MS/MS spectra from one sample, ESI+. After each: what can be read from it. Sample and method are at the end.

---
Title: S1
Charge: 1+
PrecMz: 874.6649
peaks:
  815.5919: 999  # C47H85NaO7P+ loss of C3H9N
  691.6004: 694
  146.9818: 391  # C2H5NaO4P+
  669.6181: 233
  874.6653: 68  # precursor
  184.0734: 28
Annotation: A weak lead: PC O-42:4, C50H94NO7P, [M+Na]+. This ion alone may not settle the call. (p = 0.63). Retention 1447 s.

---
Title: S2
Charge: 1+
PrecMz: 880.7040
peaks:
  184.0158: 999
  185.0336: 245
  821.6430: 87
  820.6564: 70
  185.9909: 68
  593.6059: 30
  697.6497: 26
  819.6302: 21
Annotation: A weak lead: PC 44:3, C52H98NO8P, [M+H-H2O]+. The selected precursor is its M+2 isotope peak. (p = 0.59). Retention 1449 s.

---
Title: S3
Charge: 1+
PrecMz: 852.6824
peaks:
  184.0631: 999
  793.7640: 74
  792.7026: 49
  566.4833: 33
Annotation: Best ion formula, uncertain: C50H95NO7P+. This scan alone may not settle the call. Retention 1451 s.

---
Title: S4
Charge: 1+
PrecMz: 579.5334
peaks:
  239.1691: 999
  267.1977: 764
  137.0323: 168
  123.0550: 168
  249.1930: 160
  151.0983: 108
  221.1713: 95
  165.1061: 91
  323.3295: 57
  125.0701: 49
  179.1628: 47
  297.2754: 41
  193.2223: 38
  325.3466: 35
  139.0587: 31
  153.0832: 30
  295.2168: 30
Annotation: Ion formula C37H71O4+; adduct and structure open. This scan alone may not settle the call. Retention 1452 s.

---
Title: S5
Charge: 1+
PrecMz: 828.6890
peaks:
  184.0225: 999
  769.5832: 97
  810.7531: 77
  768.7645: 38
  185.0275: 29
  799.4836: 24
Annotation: Best ion formula, uncertain: C48H94NO9+. This ion alone may not settle the call. Retention 1452 s.

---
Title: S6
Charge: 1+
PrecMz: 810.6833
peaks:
  630.5843: 999  # C41H76NO3+ loss of C7H16O5
  648.6113: 335
  474.3220: 170
  632.5869: 131
  669.5855: 104
  750.5480: 76
  751.5400: 59
  618.5625: 56
  264.1918: 43
  792.5907: 27
  337.1994: 22
  384.3271: 20
Annotation: C48H92NO8+; most likely C48H91NO8 as [M+H]+. No structure assigned. Class: Sphingolipids. This scan alone may not settle the call. (p = 0.93). Retention 1452 s.

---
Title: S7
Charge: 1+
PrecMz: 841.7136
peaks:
  184.0489: 999
  782.6415: 400  # C46H89NO6P+ loss of C3H9N
  823.7366: 278
  781.6835: 233  # C48H94O5P+ loss of CH4N2O
  717.7377: 68
  780.6314: 33
  811.8594: 30
Annotation: Likely the lipid SM 44:2;O2 (C49H97N2O6P, [M+H]+). This scan alone may not settle the call. (p = 0.76). Retention 1457 s.

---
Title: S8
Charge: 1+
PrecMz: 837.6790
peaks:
  654.6166: 999
  778.6090: 441  # C44H86NNaO6P+ loss of C3H9N
  146.9819: 104  # C2H5NaO4P+
  837.6812: 38  # precursor
  614.6249: 27
  632.6350: 25
Annotation: Likely the lipid SM 42:1;O2 (C47H95N2O6P, [M+Na]+). (p = 0.83). Retention 1458 s.

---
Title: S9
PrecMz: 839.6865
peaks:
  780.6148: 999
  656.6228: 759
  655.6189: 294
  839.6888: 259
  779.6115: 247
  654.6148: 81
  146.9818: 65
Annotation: Best ion formula, uncertain: C47H95N2NaO6P+. The selected precursor is its M+2 isotope peak. Retention 1460 s.

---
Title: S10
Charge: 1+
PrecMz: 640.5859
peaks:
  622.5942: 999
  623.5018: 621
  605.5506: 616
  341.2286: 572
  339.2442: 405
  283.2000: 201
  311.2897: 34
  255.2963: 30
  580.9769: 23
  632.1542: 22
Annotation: Best ion formula, uncertain: C39H78NO5+. Some main peaks are unassigned, so the spectrum may be mixed. Retention 1464 s.

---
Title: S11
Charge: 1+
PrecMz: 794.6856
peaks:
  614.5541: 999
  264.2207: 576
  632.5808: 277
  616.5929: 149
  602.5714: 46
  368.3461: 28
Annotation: Ion formula C48H92NO7+; adduct and structure open. This scan alone may not settle the call. Retention 1466 s.

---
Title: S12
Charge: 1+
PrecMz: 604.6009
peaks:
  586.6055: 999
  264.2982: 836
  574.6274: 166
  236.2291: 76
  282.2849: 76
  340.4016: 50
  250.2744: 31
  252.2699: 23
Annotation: Ion formula C40H78NO2+; adduct and structure open. This scan alone may not settle the call. Some main peaks are unassigned, so the spectrum may be mixed. Retention 1470 s.

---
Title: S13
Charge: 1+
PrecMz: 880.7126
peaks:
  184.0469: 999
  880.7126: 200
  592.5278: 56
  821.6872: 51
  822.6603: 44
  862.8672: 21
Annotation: Best ion formula, uncertain: C52H99NO7P+. This scan alone may not settle the call. Retention 1470 s.

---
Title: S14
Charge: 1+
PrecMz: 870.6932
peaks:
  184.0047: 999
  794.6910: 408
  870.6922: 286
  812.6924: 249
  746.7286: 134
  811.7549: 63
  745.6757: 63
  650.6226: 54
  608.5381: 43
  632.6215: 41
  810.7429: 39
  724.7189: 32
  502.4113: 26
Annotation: Best ion formula, uncertain: C50H97NO8P+. This scan alone may not settle the call. Retention 1473 s.

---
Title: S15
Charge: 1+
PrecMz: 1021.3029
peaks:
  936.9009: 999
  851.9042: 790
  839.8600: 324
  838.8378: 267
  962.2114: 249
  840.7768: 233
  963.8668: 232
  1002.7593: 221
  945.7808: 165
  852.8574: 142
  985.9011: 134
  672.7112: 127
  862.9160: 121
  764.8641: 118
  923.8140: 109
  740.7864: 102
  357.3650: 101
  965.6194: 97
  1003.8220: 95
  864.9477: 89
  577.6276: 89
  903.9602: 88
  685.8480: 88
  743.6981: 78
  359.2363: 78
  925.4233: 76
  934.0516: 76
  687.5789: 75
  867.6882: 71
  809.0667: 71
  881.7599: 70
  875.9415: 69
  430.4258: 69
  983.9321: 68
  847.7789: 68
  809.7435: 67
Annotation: Best ion formula, uncertain: C47H54N2NaO22+. This ion alone may not settle the call. Some main peaks are unassigned, so the spectrum may be mixed. Retention 1479 s.

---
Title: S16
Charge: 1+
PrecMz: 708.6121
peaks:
  411.3808: 999
  435.3826: 994  # C28H51O3+
  575.5645: 857
  409.3599: 352
  603.5638: 164
  691.6172: 147
  521.4728: 118
  263.2506: 65
  491.4253: 48
  437.4843: 47
  463.4872: 41  # C32H63O+
  547.4844: 25
  673.6032: 24
  439.4208: 21
Annotation: Ion formula C43H82NO6+; adduct and structure open. Class: Glycerolipids. This scan alone may not settle the call. (p = 0.98). Retention 1488 s.

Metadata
Species: Homo sapiens
MS platform: LTQ Velos ETD
Material: blood plasma
Clinical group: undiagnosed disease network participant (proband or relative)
Method: LC-MS/MS lipidomics positive mode
Study: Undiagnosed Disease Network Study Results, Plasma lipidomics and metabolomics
